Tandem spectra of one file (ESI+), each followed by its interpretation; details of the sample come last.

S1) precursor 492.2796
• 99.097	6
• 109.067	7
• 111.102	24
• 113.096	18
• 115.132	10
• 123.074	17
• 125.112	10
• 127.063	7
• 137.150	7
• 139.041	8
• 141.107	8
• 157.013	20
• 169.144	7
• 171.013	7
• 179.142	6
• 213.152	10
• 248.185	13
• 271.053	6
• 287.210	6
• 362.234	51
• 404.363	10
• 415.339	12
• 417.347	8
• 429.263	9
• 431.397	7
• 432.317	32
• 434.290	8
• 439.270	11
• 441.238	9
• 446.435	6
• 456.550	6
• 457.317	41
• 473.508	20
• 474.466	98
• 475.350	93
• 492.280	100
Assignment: Best ion formula, uncertain: C23H42NO10+. This scan alone may not settle the call. Elutes at 1.0 min.

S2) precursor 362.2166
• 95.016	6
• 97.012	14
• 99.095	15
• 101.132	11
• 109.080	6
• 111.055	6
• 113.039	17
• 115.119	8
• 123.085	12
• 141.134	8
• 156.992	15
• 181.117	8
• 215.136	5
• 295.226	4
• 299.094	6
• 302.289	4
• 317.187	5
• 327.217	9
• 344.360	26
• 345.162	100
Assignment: Composition C17H32NO7+; not identified further. This scan alone may not settle the call. Much of the strong signal is not assigned to this ion. Elutes at 0.9 min.

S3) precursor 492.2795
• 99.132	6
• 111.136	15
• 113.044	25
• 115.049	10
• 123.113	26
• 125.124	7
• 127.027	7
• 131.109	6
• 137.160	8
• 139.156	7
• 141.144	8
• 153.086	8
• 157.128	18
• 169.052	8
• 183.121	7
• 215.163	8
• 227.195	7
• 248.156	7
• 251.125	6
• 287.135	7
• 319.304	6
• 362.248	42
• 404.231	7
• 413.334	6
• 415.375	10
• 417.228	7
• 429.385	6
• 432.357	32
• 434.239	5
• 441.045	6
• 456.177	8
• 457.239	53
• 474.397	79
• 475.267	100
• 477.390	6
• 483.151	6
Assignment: Composition C23H42NO10+; not identified further. This scan alone may not settle the call. Elutes at 1.6 min.

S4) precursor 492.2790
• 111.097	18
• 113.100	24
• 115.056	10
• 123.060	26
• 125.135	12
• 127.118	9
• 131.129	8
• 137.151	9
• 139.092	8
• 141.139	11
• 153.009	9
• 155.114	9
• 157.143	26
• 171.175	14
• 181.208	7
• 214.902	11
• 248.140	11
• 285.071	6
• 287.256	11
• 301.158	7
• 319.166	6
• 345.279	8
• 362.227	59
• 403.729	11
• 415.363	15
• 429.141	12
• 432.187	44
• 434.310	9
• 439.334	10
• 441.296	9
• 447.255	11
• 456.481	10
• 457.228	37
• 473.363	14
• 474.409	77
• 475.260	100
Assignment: Composition C23H42NO10+; not identified further. This scan alone may not settle the call. Elutes at 2.0 min.

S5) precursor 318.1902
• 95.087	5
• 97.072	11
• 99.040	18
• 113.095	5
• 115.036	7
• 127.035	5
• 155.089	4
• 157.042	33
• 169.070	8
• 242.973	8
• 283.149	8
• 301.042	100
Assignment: Composition C15H28NO6+; not identified further. This scan alone may not settle the call. Much of the strong signal is not assigned to this ion. Elutes at 2.1 min.

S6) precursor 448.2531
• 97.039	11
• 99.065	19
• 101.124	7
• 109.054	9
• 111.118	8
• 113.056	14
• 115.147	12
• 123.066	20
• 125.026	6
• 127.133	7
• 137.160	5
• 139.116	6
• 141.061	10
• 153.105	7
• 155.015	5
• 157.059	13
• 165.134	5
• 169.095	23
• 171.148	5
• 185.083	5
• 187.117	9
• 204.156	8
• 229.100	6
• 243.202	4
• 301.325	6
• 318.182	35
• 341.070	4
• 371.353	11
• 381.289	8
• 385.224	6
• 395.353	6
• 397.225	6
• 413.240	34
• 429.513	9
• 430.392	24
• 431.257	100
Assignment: Low-mass fragments fit 115.147 C8H19+, 111.118 C8H15+. Elutes at 0.8 min.

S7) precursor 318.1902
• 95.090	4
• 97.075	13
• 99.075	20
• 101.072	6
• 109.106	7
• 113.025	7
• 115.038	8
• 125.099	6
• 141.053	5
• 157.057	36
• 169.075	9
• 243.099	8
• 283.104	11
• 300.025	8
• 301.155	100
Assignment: Composition C15H28NO6+; not identified further. This scan alone may not settle the call. Much of the strong signal is not assigned to this ion. Elutes at 1.5 min.

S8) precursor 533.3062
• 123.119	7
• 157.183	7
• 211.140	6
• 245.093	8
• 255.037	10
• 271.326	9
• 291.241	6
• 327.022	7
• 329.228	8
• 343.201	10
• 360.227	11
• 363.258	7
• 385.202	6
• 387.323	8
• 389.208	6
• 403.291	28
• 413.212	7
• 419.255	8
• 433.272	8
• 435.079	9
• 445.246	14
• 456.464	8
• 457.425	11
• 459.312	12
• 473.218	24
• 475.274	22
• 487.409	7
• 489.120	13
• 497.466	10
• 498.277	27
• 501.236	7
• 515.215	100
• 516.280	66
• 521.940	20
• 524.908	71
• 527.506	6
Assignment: Best ion formula, uncertain: C28H46NaO8+. This scan alone may not settle the call. Elutes at 1.2 min.

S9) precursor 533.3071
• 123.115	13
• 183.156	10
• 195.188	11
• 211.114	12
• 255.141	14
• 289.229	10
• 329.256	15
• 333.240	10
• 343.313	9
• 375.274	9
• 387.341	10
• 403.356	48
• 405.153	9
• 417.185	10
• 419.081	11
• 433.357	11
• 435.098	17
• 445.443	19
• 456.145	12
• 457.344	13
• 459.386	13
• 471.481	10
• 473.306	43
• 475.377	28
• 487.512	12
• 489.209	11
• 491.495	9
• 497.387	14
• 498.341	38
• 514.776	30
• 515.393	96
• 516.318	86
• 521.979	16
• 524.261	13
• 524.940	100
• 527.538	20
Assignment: Best ion formula, uncertain: C28H46NaO8+. This scan alone may not settle the call. Much of the strong signal is not assigned to this ion. Elutes at 2.0 min.

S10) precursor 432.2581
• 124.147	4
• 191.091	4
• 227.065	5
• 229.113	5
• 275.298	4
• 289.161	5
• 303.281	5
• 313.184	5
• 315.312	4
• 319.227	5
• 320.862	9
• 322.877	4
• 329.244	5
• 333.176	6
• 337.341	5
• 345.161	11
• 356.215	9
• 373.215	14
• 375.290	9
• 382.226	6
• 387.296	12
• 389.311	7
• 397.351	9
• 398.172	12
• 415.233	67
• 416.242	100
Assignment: Best ion formula, uncertain: C22H34N5O4+. This scan alone may not settle the call. Estimated probability 0.53. Elutes at 1.0 min.
Fragment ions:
- 416.242 C22H32N4O4+•
- 415.233 C22H31N4O4+ (loss of NH3)

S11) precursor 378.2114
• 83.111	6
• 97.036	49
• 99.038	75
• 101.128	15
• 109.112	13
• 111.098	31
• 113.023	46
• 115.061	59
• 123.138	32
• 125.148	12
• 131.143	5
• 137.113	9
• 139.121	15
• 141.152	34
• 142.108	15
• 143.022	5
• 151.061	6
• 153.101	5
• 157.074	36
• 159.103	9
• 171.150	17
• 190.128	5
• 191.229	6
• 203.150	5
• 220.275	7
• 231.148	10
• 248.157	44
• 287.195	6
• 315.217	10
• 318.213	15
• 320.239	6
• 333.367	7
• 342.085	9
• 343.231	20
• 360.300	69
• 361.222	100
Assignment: Low-mass fragments fit 142.108 C5H12N5+, 131.143 C8H19O+, 113.023 C5H5O3+. Elutes at 0.9 min.

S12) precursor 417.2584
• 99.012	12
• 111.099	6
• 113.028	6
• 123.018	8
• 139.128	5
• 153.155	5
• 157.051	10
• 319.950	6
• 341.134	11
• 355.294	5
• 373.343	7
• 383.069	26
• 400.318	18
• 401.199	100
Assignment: Best ion formula, uncertain: C21H38FN2O3S+. This scan alone may not settle the call. Much of the strong signal is not assigned to this ion. Elutes at 2.2 min.

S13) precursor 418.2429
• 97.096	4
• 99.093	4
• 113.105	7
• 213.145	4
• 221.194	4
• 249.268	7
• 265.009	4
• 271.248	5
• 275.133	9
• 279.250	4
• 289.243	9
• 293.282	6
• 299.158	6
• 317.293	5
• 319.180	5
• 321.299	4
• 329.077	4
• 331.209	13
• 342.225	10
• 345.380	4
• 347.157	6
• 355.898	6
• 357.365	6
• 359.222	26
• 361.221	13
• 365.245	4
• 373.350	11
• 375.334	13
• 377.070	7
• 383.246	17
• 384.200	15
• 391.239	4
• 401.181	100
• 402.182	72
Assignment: Best ion formula, uncertain: C20H36NO8+. This scan alone may not settle the call. Much of the strong signal is not assigned to this ion. Elutes at 1.8 min.

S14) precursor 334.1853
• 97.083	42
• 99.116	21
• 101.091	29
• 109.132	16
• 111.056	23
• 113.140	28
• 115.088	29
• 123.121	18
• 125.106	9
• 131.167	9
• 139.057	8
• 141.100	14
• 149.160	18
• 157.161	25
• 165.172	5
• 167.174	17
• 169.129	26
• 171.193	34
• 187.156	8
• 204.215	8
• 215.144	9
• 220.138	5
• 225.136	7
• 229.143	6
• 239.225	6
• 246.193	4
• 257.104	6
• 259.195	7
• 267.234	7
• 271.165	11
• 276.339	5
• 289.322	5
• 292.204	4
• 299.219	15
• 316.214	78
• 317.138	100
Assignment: Low-mass fragments fit 111.056 C5H7N2O+, 99.116 C7H15+. Elutes at 0.9 min.

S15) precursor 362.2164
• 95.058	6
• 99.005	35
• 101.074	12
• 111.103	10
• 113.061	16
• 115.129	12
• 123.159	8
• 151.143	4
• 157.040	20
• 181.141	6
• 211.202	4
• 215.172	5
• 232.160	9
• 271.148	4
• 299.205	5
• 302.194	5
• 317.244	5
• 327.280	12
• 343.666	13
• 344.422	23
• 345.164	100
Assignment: Composition C17H32NO7+; not identified further. This scan alone may not settle the call. Much of the strong signal is not assigned to this ion. Elutes at 2.1 min.

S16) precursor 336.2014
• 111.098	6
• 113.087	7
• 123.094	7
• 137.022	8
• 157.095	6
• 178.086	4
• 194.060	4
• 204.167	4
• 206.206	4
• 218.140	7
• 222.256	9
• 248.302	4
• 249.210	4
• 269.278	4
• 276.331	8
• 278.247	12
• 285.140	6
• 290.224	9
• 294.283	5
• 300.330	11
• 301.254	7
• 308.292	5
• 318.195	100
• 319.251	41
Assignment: Best ion formula, uncertain: C15H30NO7+. This ion alone may not settle the call. Elutes at 1.4 min.

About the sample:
Instrument: LTQ Velos ETD
Study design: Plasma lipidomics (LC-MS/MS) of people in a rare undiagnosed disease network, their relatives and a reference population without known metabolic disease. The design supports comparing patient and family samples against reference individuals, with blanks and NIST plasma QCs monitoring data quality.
Method: LC-MS/MS lipidomics positive mode
Run type: blank
Project: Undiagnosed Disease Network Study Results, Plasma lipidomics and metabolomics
